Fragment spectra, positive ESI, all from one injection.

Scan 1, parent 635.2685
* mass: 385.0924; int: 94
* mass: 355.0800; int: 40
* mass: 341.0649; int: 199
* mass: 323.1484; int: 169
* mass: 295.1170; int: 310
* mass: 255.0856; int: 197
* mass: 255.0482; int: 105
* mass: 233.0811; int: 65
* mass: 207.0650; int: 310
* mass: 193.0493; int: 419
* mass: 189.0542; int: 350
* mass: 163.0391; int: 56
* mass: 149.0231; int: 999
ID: C32H43O13+; most likely C32H42O13 as [M+H]+. No structure assigned. This ion alone may not settle the call. Elutes at 16.1 min.

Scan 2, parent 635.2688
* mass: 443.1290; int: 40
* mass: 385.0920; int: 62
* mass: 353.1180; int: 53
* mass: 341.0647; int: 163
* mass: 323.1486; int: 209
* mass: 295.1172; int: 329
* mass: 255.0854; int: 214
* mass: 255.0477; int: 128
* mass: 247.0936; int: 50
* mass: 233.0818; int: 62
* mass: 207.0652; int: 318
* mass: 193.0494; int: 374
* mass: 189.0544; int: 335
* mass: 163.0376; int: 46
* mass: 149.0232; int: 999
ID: C32H43O13+; most likely C32H42O13 as [M+H]+. No structure assigned. This ion alone may not settle the call. Elutes at 16.1 min.

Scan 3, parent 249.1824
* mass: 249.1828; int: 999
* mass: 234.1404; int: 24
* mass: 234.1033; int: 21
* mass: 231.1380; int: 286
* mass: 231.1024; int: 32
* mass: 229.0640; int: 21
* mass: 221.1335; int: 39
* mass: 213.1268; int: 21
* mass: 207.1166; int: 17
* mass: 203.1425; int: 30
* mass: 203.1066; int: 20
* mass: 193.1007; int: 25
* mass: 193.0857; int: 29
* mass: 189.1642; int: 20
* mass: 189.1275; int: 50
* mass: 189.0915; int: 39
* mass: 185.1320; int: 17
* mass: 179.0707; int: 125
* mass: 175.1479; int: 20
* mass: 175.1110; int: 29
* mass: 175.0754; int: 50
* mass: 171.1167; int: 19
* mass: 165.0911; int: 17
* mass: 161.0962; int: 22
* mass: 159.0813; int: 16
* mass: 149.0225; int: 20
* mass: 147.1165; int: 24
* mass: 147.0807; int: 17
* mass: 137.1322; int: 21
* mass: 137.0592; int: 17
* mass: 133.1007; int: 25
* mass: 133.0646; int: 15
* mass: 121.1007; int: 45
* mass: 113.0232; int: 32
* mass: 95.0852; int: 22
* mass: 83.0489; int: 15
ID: The ion is C14H26NaO2+. This ion alone may not settle the call. Elutes at 16.2 min.

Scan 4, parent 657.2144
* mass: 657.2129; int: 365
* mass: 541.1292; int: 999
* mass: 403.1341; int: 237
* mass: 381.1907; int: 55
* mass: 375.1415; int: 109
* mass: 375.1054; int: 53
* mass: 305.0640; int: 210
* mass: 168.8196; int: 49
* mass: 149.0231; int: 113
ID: Main product ions: 541.1292 C25H26NaO12+, 305.0640 C15H13O7+, 149.0231 C8H5O3+. C31H38NaO14+; most likely C31H38O14 as [M+Na]+. No structure assigned. Elutes at 16.3 min.

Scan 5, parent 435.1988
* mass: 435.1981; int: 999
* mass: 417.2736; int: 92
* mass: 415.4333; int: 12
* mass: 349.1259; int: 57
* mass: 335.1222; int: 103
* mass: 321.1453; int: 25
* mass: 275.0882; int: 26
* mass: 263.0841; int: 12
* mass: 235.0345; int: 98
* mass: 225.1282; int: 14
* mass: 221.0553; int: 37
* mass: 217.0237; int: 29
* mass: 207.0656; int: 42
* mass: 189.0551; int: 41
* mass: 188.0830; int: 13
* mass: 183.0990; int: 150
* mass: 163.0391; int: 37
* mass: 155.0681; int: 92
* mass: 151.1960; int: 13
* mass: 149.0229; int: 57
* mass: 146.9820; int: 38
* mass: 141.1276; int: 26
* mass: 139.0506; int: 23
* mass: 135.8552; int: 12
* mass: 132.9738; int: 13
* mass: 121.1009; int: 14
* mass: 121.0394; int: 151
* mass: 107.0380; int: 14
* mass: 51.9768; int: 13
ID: C21H32NaO8+; most likely C21H32O8 as [M+Na]+. No structure assigned. A better scan would help confirm this. Elutes at 16.4 min.

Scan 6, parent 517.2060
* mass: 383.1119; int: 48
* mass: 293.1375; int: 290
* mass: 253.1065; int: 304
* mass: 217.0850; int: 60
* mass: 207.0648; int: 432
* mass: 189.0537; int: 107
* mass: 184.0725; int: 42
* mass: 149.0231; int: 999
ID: Peaks explained: 293.1375 C16H21O5+, 253.1065 C13H17O5+, 207.0648 C11H11O4+, 149.0231 C8H5O3+. C27H33O10+; most likely C27H32O10 as [M+H]+. No structure assigned. Elutes at 16.5 min.

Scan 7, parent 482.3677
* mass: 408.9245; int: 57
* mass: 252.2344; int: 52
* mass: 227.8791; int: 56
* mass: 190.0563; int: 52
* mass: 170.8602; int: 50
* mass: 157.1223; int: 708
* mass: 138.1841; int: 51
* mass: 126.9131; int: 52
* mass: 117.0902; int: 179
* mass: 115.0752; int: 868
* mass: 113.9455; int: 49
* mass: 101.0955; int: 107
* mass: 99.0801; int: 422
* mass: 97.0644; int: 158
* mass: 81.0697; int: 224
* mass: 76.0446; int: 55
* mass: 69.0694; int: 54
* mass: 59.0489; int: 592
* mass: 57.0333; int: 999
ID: Assigned ions: 157.1223 C9H17O2+, 115.0752 C6H11O2+, 59.0489 C3H7O+, 57.0333 C3H5O+. C24H52NO8+; most likely C24H48O8 as [M+NH4]+. No structure assigned. Class: Organooxygen compounds. Elutes at 16.5 min.
Chance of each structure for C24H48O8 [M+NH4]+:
  C=CCOCC(C)OCC(C)OCC(C)OCC(C)OCC(C)OCC(C)OCC(C)O (in silico) (0.22)
  none of these (0.78)

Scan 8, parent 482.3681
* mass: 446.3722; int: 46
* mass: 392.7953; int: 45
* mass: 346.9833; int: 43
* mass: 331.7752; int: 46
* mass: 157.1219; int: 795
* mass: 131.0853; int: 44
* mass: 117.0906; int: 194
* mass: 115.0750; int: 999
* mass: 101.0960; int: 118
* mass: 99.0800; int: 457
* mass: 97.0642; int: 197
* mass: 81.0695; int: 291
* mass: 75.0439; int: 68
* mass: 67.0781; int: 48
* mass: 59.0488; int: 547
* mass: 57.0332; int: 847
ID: C24H52NO8+; most likely C24H48O8 as [M+NH4]+. No structure assigned. Class: Organooxygen compounds. Elutes at 16.5 min.
Chance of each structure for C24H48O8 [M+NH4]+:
  C=CCOCC(C)OCC(C)OCC(C)OCC(C)OCC(C)OCC(C)OCC(C)O (in silico) (0.22)
  none of these (0.78)

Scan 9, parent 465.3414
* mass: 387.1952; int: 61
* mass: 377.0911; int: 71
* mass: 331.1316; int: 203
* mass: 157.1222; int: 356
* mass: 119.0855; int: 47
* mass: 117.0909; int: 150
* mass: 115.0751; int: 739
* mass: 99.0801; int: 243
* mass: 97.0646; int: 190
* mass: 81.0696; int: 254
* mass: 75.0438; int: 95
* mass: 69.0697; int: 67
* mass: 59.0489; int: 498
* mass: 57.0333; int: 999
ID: C24H49O8+; most likely C24H48O8 as [M+H]+. No structure assigned. Class: Organooxygen compounds. Elutes at 16.6 min.
Chance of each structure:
  C=CCOCC(C)OCC(C)OCC(C)OCC(C)OCC(C)OCC(C)OCC(C)O as [M+H]+ (in silico) (0.16)
  PPG (8), CC(O)COC(C)COC(C)COC(C)COC(C)COC(C)COC(C)COC(C)CO as [M+H-H2O]+ (0.10)
  none of these (0.74)

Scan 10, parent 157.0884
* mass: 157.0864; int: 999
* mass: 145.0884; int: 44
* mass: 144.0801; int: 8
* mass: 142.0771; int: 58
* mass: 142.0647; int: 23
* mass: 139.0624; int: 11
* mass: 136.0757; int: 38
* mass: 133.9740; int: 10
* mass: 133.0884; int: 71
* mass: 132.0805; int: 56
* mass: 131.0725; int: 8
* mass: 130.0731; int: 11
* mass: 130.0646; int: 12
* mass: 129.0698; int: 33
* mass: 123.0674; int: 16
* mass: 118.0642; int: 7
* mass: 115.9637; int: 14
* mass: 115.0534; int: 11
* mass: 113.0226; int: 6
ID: By mass alone: 144.0801 C10H10N+, 142.0647 C10H8N+, 130.0646 C9H8N+, 129.0698 C10H9+. Commonly read as 130.0646 (indole methylene), though other structures fit. Formula: undetermined. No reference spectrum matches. Elutes at 16.6 min.

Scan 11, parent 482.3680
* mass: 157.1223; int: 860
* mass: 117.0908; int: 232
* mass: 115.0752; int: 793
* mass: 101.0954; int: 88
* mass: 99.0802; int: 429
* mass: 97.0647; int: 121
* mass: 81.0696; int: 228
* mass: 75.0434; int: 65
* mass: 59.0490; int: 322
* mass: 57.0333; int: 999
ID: Fragment formulas: 157.1223 C9H17O2+, 115.0752 C6H11O2+, 99.0802 C6H11O+, 57.0333 C3H5O+. C24H52NO8+; most likely C24H48O8 as [M+NH4]+. No structure assigned. Class: Organooxygen compounds. Elutes at 16.6 min.
Chance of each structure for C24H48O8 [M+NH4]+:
  C=CCOCC(C)OCC(C)OCC(C)OCC(C)OCC(C)OCC(C)OCC(C)O (in silico) (0.22)
  none of these (0.78)

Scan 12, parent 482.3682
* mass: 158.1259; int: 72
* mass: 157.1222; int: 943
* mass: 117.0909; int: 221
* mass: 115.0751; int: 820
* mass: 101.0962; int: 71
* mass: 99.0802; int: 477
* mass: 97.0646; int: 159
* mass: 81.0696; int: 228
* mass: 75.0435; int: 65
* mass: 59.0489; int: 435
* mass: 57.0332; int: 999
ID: Fragments: 157.1222 C9H17O2+, 115.0751 C6H11O2+, 99.0802 C6H11O+, 81.0696 C6H9+, 59.0489 C3H7O+, 57.0332 C3H5O+. C24H52NO8+; most likely C24H48O8 as [M+NH4]+. No structure assigned. Class: Organooxygen compounds. Elutes at 16.6 min.
Chance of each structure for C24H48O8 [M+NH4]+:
  C=CCOCC(C)OCC(C)OCC(C)OCC(C)OCC(C)OCC(C)OCC(C)O (in silico) (0.22)
  none of these (0.78)

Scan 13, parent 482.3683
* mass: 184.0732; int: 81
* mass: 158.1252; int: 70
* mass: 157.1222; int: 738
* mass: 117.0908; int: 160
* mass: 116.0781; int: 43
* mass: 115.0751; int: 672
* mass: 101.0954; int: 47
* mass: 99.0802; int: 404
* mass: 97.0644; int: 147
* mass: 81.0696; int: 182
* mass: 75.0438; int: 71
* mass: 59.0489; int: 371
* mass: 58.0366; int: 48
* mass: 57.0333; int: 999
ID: C24H52NO8+; most likely C24H48O8 as [M+NH4]+. No structure assigned. Elutes at 16.7 min.
Chance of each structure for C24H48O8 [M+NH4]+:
  C=CCOCC(C)OCC(C)OCC(C)OCC(C)OCC(C)OCC(C)OCC(C)O (in silico) (0.22)
  none of these (0.78)

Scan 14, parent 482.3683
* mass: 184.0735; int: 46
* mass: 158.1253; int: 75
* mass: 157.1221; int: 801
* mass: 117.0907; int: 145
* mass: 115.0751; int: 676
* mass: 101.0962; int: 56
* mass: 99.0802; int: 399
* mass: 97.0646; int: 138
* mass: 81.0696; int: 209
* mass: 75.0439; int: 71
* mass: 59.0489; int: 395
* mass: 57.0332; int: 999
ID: C24H52NO8+; most likely C24H48O8 as [M+NH4]+. No structure assigned. Class: Organooxygen compounds. Elutes at 16.8 min.
Chance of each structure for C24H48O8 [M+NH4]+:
  C=CCOCC(C)OCC(C)OCC(C)OCC(C)OCC(C)OCC(C)OCC(C)O (in silico) (0.22)
  none of these (0.78)

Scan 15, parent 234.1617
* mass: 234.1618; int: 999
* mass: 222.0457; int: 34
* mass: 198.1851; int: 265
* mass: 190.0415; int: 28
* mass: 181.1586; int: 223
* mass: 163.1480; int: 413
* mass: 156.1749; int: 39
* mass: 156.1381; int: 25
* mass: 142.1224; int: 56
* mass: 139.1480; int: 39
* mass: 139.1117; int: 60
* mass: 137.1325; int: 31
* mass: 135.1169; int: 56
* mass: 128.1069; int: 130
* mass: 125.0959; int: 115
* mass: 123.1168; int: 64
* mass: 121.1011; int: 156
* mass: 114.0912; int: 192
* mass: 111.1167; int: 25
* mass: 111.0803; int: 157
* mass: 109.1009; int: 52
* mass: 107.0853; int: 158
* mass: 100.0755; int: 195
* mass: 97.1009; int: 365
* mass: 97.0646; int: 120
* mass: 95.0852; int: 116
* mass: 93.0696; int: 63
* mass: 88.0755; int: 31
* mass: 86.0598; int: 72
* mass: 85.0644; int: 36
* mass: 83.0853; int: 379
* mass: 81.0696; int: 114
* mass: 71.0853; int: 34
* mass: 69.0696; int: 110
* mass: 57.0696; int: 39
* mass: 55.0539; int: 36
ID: Neutral losses: HCl to 198.1851. Ion formula probably C12H25ClNO+. Elutes at 16.8 min.

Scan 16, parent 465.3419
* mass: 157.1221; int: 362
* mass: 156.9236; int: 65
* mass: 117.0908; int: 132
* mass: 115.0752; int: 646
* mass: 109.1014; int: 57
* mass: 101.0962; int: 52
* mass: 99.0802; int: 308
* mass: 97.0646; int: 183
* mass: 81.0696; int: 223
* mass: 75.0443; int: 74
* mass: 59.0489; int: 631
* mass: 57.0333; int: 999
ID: C24H49O8+; most likely C24H48O8 as [M+H]+. No structure assigned. Class: Organooxygen compounds. Elutes at 16.8 min.
Chance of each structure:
  C=CCOCC(C)OCC(C)OCC(C)OCC(C)OCC(C)OCC(C)OCC(C)O as [M+H]+ (in silico) (0.16)
  PPG (8), CC(O)COC(C)COC(C)COC(C)COC(C)COC(C)COC(C)COC(C)CO as [M+H-H2O]+ (0.10)
  none of these (0.74)

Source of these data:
Source given for the study: environmental samples
Acquired on: Q Exactive
Preparation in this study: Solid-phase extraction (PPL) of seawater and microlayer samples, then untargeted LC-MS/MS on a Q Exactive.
Material: dissolved organic matter
Extract: solid-phase extraction (PPL)
Setting: seaspray mesocosm
Study: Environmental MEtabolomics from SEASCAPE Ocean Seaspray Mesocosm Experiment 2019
